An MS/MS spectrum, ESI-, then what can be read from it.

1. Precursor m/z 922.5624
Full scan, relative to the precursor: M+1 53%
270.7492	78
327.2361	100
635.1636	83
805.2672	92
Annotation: Ion formula probably C53H81NO10P-. This scan alone may not settle the call. Much of the strong signal is not assigned to this ion. RT = 8.2 min

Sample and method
Organism or sample type: Mus musculus
Mass spectrometer: Thermo Q Exactive HF-X Orbitrap
Genotype: wild type
Material: liver
Extract: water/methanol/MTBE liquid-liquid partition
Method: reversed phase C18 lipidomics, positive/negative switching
Strain: C57BL/6J
Run details: chromatography: Reversed phase; Acquity BEH C18 (100 x 2.1mm, 1.7um)
Data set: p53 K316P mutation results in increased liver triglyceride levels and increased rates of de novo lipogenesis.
